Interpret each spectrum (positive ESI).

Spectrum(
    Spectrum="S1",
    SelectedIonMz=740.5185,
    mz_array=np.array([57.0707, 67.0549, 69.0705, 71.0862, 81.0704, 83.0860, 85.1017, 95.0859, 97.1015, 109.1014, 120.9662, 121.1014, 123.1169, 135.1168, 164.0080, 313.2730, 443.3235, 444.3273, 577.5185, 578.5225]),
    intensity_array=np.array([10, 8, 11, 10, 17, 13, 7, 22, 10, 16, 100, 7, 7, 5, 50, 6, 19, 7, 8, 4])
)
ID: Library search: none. No confident formula. Low-mass fragments fit 135.1168 C10H15+, 123.1169 C9H15+, 121.1014 C9H13+, 109.1014 C8H13+, 97.1015 C7H13+, 95.0859 C7H11+, 85.1017 C6H13+, 83.0860 C6H11+, 81.0704 C6H9+, 71.0862 C5H11+, 69.0705 C5H9+, 67.0549 C5H7+. Elutes at 19.3 min.

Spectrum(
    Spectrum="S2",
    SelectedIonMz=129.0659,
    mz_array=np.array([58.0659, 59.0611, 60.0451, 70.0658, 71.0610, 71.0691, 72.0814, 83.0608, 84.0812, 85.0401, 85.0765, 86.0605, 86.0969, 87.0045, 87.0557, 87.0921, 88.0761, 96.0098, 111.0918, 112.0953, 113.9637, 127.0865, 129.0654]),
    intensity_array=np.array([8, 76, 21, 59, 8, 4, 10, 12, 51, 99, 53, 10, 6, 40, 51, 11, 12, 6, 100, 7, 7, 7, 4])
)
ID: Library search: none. No confident formula. Low-mass fragments fit 87.0557 C3H7N2O+, 86.0605 C4H8NO+, 85.0765 C4H9N2+, 85.0401 C3H5N2O+, 83.0608 C4H7N2+, 71.0610 C3H7N2+, 70.0658 C4H8N+, 60.0451 C2H6NO+, 59.0611 C2H7N2+, 58.0659 C3H8N+. Possible markers: 70.0658 (proline immonium). Elutes at 19.3 min.

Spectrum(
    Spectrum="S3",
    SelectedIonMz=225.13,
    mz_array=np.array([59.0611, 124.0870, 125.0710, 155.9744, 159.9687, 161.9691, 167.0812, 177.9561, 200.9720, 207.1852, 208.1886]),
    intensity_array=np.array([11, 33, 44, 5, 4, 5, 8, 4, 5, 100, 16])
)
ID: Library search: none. No confident formula. Elutes at 19.3 min.

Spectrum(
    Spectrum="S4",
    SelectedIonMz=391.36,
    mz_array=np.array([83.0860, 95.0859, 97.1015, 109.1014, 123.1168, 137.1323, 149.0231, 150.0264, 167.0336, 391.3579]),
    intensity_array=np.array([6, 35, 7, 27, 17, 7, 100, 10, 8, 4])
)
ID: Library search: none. No confident formula. Low-mass fragments fit 137.1323 C10H17+, 123.1168 C9H15+, 109.1014 C8H13+, 97.1015 C7H13+, 95.0859 C7H11+, 83.0860 C6H11+. Elutes at 19.3 min.

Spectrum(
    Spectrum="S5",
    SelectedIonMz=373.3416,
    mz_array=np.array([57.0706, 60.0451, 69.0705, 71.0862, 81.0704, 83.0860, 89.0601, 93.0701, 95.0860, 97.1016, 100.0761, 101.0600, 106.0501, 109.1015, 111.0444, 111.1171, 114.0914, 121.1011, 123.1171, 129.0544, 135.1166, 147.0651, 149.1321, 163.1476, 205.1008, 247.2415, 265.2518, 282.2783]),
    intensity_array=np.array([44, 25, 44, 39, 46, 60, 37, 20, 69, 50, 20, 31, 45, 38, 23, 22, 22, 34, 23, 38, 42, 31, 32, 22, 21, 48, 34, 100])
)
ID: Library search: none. No confident formula. Low-mass fragments fit 123.1171 C9H15+, 121.1011 C9H13+, 114.0914 C6H12NO+, 111.1171 C8H15+, 111.0444 C6H7O2+, 109.1015 C8H13+, 106.0501 C3H8NO3+, 101.0600 C5H9O2+, 100.0761 C5H10NO+, 97.1016 C7H13+, 95.0860 C7H11+, 93.0701 C7H9+, 89.0601 C4H9O2+, 83.0860 C6H11+, 81.0704 C6H9+, 71.0862 C5H11+, 69.0705 C5H9+, 60.0451 C2H6NO+. Possible markers: 89.0601 (polyethylene glycol unit). Elutes at 19.4 min.

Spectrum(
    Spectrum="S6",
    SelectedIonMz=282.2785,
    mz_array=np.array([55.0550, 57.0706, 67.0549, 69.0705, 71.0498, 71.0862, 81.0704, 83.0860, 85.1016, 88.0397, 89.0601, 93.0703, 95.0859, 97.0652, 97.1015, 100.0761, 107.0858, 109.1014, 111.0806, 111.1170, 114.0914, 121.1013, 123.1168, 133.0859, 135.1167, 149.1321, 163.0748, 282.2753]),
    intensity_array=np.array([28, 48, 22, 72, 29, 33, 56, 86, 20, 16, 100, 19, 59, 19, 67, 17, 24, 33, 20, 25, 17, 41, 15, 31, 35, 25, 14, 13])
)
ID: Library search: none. No confident formula. Low-mass fragments fit 123.1168 C9H15+, 114.0914 C6H12NO+, 111.1170 C8H15+, 111.0806 C7H11O+, 109.1014 C8H13+, 100.0761 C5H10NO+, 97.1015 C7H13+, 97.0652 C6H9O+, 95.0859 C7H11+, 85.1016 C6H13+, 83.0860 C6H11+, 81.0704 C6H9+, 71.0862 C5H11+, 71.0498 C4H7O+, 69.0705 C5H9+, 67.0549 C5H7+. Elutes at 19.4 min.

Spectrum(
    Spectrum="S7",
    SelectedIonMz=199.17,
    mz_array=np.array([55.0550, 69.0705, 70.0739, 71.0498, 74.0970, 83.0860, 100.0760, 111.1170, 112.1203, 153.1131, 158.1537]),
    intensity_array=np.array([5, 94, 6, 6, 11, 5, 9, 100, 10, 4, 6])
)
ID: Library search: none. No confident formula. Low-mass fragments fit 111.1170 C8H15+, 71.0498 C4H7O+, 69.0705 C5H9+. Elutes at 19.4 min.

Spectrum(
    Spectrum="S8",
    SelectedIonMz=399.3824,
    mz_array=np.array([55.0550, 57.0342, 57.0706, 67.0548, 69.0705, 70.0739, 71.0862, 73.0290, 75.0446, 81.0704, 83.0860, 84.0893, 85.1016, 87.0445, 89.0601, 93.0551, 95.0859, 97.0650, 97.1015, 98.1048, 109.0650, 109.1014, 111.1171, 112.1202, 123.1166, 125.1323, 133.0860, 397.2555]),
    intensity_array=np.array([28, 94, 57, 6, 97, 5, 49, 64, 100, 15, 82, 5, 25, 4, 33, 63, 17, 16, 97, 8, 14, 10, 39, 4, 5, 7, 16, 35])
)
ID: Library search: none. No confident formula. Low-mass fragments fit 133.0860 C6H13O3+, 111.1171 C8H15+, 109.1014 C8H13+, 109.0650 C7H9O+, 97.1015 C7H13+, 97.0650 C6H9O+, 95.0859 C7H11+, 93.0551 C3H9O3+, 89.0601 C4H9O2+, 85.1016 C6H13+, 83.0860 C6H11+, 81.0704 C6H9+, 75.0446 C3H7O2+, 73.0290 C3H5O2+, 71.0862 C5H11+, 69.0705 C5H9+, 67.0548 C5H7+. Possible markers: 133.0860 (polyethylene glycol unit), 89.0601 (polyethylene glycol unit). Elutes at 19.4 min.

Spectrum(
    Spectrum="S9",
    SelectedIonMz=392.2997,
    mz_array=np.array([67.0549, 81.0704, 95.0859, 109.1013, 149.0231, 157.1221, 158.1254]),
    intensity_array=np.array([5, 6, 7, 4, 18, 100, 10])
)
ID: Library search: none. No confident formula. Low-mass fragments fit 95.0859 C7H11+, 81.0704 C6H9+. Elutes at 19.4 min.

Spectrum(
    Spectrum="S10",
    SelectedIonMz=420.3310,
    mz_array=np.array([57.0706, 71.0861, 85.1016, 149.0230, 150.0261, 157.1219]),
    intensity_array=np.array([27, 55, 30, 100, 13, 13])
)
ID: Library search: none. No confident formula. Low-mass fragments fit 85.1016 C6H13+, 71.0861 C5H11+. Elutes at 19.4 min.

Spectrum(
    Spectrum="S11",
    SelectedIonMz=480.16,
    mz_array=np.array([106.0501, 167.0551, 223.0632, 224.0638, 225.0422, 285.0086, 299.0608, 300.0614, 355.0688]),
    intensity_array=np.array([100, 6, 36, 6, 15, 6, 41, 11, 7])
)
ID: Reads as siloxane background ion. Elutes at 19.5 min.

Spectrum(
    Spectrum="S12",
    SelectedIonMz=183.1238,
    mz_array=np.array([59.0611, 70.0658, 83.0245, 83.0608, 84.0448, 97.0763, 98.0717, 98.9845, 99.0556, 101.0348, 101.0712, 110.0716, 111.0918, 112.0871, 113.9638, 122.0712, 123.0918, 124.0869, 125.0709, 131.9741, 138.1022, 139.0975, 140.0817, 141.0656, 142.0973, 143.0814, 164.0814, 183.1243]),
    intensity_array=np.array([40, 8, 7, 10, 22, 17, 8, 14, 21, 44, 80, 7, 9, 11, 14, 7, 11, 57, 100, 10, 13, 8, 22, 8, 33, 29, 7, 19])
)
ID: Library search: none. No confident formula. Low-mass fragments fit 125.0709 C6H9N2O+, 124.0869 C6H10N3+, 123.0918 C7H11N2+, 122.0712 C6H8N3+, 112.0871 C5H10N3+, 111.0918 C6H11N2+, 110.0716 C5H8N3+, 101.0712 C4H9N2O+, 99.0556 C4H7N2O+, 98.0717 C4H8N3+, 97.0763 C5H9N2+, 84.0448 C4H6NO+, 83.0608 C4H7N2+, 83.0245 C3H3N2O+, 70.0658 C4H8N+, 59.0611 C2H7N2+. Possible markers: 84.0448 (glutamate or glutamine fragment). Elutes at 19.5 min.

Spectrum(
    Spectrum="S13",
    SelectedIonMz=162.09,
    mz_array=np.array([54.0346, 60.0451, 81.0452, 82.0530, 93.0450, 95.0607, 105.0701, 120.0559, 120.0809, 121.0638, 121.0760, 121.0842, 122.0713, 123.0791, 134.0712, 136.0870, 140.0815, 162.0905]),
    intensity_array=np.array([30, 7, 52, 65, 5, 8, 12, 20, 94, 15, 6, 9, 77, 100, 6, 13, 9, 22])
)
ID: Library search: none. No confident formula. Low-mass fragments fit 134.0712 C7H8N3+, 122.0713 C6H8N3+, 121.0760 C7H9N2+, 120.0809 C8H10N+, 120.0559 C6H6N3+, 105.0701 C8H9+, 95.0607 C5H7N2+, 60.0451 C2H6NO+. Possible markers: 120.0809 (phenylalanine immonium). Elutes at 19.5 min.

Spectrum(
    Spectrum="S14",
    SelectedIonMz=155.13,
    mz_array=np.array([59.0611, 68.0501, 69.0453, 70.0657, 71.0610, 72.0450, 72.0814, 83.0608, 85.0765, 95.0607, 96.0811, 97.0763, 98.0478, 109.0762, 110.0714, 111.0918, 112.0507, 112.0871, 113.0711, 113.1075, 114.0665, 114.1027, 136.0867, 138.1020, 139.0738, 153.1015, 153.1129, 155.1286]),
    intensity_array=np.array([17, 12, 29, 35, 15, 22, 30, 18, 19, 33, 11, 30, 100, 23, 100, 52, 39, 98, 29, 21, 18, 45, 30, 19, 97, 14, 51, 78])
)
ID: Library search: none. No confident formula. Low-mass fragments fit 114.1027 C5H12N3+, 113.1075 C6H13N2+, 112.0871 C5H10N3+, 111.0918 C6H11N2+, 110.0714 C5H8N3+, 109.0762 C6H9N2+, 97.0763 C5H9N2+, 96.0811 C6H10N+, 95.0607 C5H7N2+, 85.0765 C4H9N2+, 83.0608 C4H7N2+, 72.0814 C4H10N+, 71.0610 C3H7N2+, 70.0657 C4H8N+, 69.0453 C3H5N2+, 68.0501 C4H6N+, 59.0611 C2H7N2+. Possible markers: 110.0714 (histidine immonium), 70.0657 (proline immonium). Elutes at 19.5 min.

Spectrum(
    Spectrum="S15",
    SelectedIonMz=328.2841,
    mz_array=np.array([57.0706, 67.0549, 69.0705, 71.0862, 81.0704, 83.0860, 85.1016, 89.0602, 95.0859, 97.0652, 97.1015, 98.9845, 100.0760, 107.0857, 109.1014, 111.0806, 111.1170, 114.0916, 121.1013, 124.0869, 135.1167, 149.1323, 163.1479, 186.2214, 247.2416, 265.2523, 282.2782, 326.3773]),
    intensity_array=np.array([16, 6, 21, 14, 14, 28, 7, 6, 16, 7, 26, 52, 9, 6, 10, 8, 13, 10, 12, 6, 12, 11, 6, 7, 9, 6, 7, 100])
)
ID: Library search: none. No confident formula. Low-mass fragments fit 124.0869 C6H10N3+, 121.1013 C9H13+, 114.0916 C6H12NO+, 111.1170 C8H15+, 111.0806 C7H11O+, 109.1014 C8H13+, 107.0857 C8H11+, 100.0760 C5H10NO+, 97.1015 C7H13+, 97.0652 C6H9O+, 95.0859 C7H11+, 89.0602 C4H9O2+, 85.1016 C6H13+, 83.0860 C6H11+, 81.0704 C6H9+, 71.0862 C5H11+, 69.0705 C5H9+, 67.0549 C5H7+. Elutes at 19.5 min.

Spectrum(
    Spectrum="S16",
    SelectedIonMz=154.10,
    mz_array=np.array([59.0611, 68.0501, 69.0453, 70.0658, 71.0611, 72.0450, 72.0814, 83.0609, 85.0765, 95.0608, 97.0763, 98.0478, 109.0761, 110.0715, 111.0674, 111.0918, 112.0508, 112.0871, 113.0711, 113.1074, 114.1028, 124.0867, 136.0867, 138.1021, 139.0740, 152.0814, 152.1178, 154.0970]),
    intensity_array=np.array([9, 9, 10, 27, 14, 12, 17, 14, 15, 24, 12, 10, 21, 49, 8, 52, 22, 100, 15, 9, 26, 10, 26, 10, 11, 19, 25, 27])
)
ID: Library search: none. No confident formula. Low-mass fragments fit 72.0814 C4H10N+, 72.0450 C3H6NO+, 71.0611 C3H7N2+, 70.0658 C4H8N+, 69.0453 C3H5N2+, 68.0501 C4H6N+. Possible markers: 70.0658 (proline immonium). Elutes at 19.5 min.

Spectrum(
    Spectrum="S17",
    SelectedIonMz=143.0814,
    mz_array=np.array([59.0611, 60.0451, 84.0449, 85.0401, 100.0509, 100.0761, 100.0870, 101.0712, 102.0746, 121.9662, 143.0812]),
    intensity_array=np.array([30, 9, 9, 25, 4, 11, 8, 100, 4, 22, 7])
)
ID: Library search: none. No confident formula. Low-mass fragments fit 101.0712 C4H9N2O+, 100.0761 C5H10NO+, 85.0401 C3H5N2O+, 84.0449 C4H6NO+, 60.0451 C2H6NO+, 59.0611 C2H7N2+. Elutes at 19.6 min.

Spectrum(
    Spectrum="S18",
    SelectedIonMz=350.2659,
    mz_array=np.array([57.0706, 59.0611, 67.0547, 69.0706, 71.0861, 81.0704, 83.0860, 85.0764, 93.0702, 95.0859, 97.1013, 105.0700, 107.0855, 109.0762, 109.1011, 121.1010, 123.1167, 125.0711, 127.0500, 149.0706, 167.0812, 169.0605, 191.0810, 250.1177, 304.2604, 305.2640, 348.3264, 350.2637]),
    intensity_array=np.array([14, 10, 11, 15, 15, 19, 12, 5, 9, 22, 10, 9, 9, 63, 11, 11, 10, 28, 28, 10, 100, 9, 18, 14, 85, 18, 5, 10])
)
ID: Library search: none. No confident formula. Low-mass fragments fit 125.0711 C6H9N2O+, 123.1167 C9H15+, 109.1011 C8H13+, 109.0762 C6H9N2+, 107.0855 C8H11+, 105.0700 C8H9+, 97.1013 C7H13+, 95.0859 C7H11+, 93.0702 C7H9+, 83.0860 C6H11+, 81.0704 C6H9+, 71.0861 C5H11+, 69.0706 C5H9+, 67.0547 C5H7+, 59.0611 C2H7N2+, 57.0706 C4H9+. Elutes at 19.6 min.

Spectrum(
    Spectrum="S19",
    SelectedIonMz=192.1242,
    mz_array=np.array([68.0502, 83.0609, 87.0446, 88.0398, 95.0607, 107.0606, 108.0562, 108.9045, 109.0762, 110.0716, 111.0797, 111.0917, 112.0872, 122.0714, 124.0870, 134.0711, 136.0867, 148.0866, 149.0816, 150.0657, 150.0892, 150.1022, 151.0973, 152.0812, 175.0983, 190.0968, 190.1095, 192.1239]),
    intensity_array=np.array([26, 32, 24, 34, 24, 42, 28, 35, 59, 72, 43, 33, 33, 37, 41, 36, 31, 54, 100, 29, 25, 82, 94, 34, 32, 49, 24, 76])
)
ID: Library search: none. No confident formula. Low-mass fragments fit 151.0973 C6H15O4+, 149.0816 C6H13O4+, 124.0870 C6H10N3+, 122.0714 C6H8N3+, 112.0872 C5H10N3+, 111.0917 C6H11N2+, 110.0716 C5H8N3+, 109.0762 C6H9N2+, 108.0562 C5H6N3+, 107.0606 C6H7N2+, 95.0607 C5H7N2+, 88.0398 C3H6NO2+, 87.0446 C4H7O2+, 83.0609 C4H7N2+. Possible markers: 110.0716 (histidine immonium). Elutes at 19.6 min.

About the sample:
Source: Nostoc punctiforme
Mass spectrometer: Q Exactive
Preparation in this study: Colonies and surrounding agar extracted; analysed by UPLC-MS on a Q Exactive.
Study design: Nostoc punctiforme wild type and a pks2 knockout mutant were grown on nitrogen-replete (BG11) and nitrogen-free (BG110) agar. Colonies and surrounding agar were extracted to compare metabolite profiles between mutant and wild type.
Run details: genotype: pks2 knockout; extract: colony and surrounding agar; strain: ATCC 29133 (PCC 73102); medium: BG11 agar (with nitrogen)
Project: Nostoc punctiforme ATCC 29133
MassIVE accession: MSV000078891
